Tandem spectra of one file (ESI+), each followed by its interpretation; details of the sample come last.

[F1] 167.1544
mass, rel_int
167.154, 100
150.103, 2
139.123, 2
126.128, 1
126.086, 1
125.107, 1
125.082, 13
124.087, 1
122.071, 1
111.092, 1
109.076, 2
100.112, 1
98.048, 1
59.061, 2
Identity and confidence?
Ion formula probably C10H19N2+. This ion alone may not settle the call. Retention 462 s.

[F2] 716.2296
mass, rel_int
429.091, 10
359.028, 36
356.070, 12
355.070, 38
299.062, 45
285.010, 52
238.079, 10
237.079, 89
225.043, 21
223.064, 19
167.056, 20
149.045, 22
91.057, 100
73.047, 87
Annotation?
Reads as siloxane background ion. Retention 466 s.

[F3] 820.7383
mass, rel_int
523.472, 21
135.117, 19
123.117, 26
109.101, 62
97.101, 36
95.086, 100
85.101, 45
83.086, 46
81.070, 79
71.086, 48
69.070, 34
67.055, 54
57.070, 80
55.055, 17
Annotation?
C51H98NO6+; most likely C51H94O6 as [M+NH4]+. No structure assigned. Retention 472 s.
Fragment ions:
  523.472 = C33H63O4+
  135.117 = C10H15+
  123.117 = C9H15+
  109.101 = C8H13+
  97.101 = C7H13+
  95.086 = C7H11+
  85.101 = C6H13+
  83.086 = C6H11+
  81.070 = C6H9+
  71.086 = C5H11+
  69.070 = C5H9+
  67.055 = C5H7+
  57.070 = C4H9+
  55.055 = C4H7+

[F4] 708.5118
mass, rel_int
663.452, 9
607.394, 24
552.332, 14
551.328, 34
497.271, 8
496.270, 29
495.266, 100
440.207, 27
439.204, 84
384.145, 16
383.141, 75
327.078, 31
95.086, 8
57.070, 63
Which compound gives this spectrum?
Low-mass fragments fit 95.086 C7H11+, 57.070 C4H9+. Formula: undetermined. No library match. Retention 474 s.

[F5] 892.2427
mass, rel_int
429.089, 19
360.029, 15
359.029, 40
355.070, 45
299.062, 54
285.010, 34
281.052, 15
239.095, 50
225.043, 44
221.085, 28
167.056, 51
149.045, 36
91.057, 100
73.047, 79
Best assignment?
Formula: undetermined. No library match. Retention 475 s.

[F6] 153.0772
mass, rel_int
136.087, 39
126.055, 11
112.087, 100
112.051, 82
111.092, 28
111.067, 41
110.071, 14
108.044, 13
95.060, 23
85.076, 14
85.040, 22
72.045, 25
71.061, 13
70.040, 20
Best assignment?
Ion formula probably C6H9N4O+. Retention 475 s.
Fragment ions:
  112.051 = C4H6N3O+
  111.067 = C4H7N4+
  110.071 = C5H8N3+
  95.060 = C5H7N2+
  85.076 = C4H9N2+
  85.040 = C3H5N2O+
  72.045 = C3H6NO+
  71.061 = C3H7N2+

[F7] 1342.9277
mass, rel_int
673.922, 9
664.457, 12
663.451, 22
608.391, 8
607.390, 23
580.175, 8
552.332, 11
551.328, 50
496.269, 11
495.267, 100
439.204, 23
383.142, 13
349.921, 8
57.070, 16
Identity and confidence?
Likely Tris(2,4-di-tert-butylphenyl)phosphate, CC(C)(C)c1ccc(OP(=O)(Oc2ccc(C(C)(C)C)cc2C(C)(C)C)Oc2ccc(C(C)(C)C)cc2C(C)(C)C)c(C(C)(C)C)c1 (C42H63O4P, [2M+NH4]+). This ion alone may not settle the call. Retention 476 s.
Fragment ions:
  439.204 = C26H32O4P+
  57.070 = C4H9+ from *C(C)(C)C

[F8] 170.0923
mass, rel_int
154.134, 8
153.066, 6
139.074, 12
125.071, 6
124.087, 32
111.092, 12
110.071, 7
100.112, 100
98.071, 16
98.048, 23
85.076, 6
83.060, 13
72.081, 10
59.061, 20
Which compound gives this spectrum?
C7H12N3O2+; most likely C7H11N3O2 as [M+H]+. No structure assigned. Retention 482 s.
Fragment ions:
  153.066 = C7H9N2O2+
  139.074 = C6H9N3O+•
  125.071 = C6H9N2O+
  124.087 = C6H10N3+
  111.092 = C6H11N2+
  110.071 = C5H8N3+
  98.071 = C4H8N3+
  85.076 = C4H9N2+
  83.060 = C4H7N2+
  72.081 = C4H10N+
  59.061 = C2H7N2+

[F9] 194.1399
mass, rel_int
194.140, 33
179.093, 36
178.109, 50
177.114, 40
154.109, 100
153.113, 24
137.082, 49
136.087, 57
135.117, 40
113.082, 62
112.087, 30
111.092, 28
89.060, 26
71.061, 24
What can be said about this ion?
Ion formula probably C9H16N5+. Retention 482 s.
Fragment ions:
  194.140 = precursor
  178.109 = C8H12N5+
  154.109 = C6H12N5+
  153.113 = C7H13N4+
  137.082 = C6H9N4+
  136.087 = C7H10N3+
  113.082 = C4H9N4+
  112.087 = C5H10N3+
  111.092 = C6H11N2+
  71.061 = C3H7N2+

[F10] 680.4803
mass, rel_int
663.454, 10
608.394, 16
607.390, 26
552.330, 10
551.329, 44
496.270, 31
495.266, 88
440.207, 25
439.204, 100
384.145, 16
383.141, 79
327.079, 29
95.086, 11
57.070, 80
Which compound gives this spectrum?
C42H67NO4P+; most likely C42H63O4P as [M+NH4]+. No structure assigned. Class: Organic phosphoric acids and derivatives. Retention 482 s.
Fragment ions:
  663.454 = C42H64O4P+
  607.390 = C38H56O4P+
  551.329 = C34H48O4P+
  495.266 = C30H40O4P+
  439.204 = C26H32O4P+
  383.141 = C22H24O4P+
  327.079 = C18H16O4P+
  95.086 = C7H11+
  57.070 = C4H9+
Possible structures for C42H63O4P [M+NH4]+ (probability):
  Tris(2,4-di-tert-butylphenyl)phosphate, CC(C)(C)c1ccc(OP(=O)(Oc2ccc(C(C)(C)C)cc2C(C)(C)C)Oc2ccc(C(C)(C)C)cc2C(C)(C)C)c(C(C)(C)C)c1: 0.30
  tris(3,5-ditert-butylphenyl) phosphate, CC(C)(C)c1cc(OP(=O)(Oc2cc(C(C)(C)C)cc(C(C)(C)C)c2)Oc2cc(C(C)(C)C)cc(C(C)(C)C)c2)cc(C(C)(C)C)c1: 0.06
  none of these: 0.64

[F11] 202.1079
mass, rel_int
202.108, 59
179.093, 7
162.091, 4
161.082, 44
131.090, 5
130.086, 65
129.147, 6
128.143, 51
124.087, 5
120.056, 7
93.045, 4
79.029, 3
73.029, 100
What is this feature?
Ion formula C9H16NO4+; adduct and structure open. This scan alone may not settle the call. Retention 484 s.
Fragment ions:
  202.108 = precursor
  130.086 = C6H12NO2+
  73.029 = C3H5O2+

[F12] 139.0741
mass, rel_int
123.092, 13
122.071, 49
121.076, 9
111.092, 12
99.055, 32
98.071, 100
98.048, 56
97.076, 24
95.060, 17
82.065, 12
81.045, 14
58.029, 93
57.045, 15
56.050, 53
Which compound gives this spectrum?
Low-mass fragments fit 122.071 C6H8N3+, 99.055 C4H7N2O+, 98.071 C4H8N3+, 97.076 C5H9N2+, 95.060 C5H7N2+, 82.065 C5H8N+, 81.045 C4H5N2+. Formula: undetermined. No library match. Retention 484 s.

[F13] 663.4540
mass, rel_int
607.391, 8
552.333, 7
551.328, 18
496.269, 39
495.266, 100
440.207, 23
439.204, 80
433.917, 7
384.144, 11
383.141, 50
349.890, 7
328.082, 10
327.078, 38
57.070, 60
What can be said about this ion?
Likely Tris(2,4-di-tert-butylphenyl)phosphate, CC(C)(C)c1ccc(OP(=O)(Oc2ccc(C(C)(C)C)cc2C(C)(C)C)Oc2ccc(C(C)(C)C)cc2C(C)(C)C)c(C(C)(C)C)c1 (C42H63O4P, [M+H]+). Retention 484 s.
Fragment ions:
  607.391 = C38H56O4P+
  551.328 = C34H48O4P+
  495.266 = C30H40O4P+
  439.204 = C26H32O4P+
  383.141 = C22H24O4P+
  327.078 = C18H16O4P+
  57.070 = C4H9+ from *C(C)(C)C
Possible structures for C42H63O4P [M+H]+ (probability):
  Tris(2,4-di-tert-butylphenyl)phosphate, CC(C)(C)c1ccc(OP(=O)(Oc2ccc(C(C)(C)C)cc2C(C)(C)C)Oc2ccc(C(C)(C)C)cc2C(C)(C)C)c(C(C)(C)C)c1: 0.73
  none of these: 0.27

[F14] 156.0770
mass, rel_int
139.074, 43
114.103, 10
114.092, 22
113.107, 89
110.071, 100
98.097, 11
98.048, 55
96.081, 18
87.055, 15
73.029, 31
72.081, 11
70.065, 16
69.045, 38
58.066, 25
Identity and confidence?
C6H10N3O2+; most likely C6H9N3O2 as [M+H]+. No structure assigned. Retention 487 s.
Fragment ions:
  139.074 = C6H9N3O+•
  110.071 = C5H8N3+
  87.055 = C3H7N2O+
  73.029 = C3H5O2+
  72.081 = C4H10N+
  70.065 = C4H8N+
  69.045 = C3H5N2+
  58.066 = C3H8N+

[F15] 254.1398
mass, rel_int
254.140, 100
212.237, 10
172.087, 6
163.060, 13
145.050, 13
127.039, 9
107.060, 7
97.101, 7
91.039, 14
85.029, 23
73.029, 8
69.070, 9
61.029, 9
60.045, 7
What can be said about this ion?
Low-mass fragments fit 172.087 C10H10N3+, 145.050 C6H9O4+, 127.039 C6H7O3+, 107.060 C6H7N2+, 97.101 C7H13+, 91.039 C3H7O3+, 85.029 C4H5O2+, 73.029 C3H5O2+, 69.070 C5H9+, 61.029 C2H5O2+, 60.045 C2H6NO+. Ranked ion formulas (unconfirmed): C13H20NO4+ 0.18. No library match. Retention 487 s.

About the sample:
Instrument: Q Exactive
Run type: blank
Method: no injection blank
Repository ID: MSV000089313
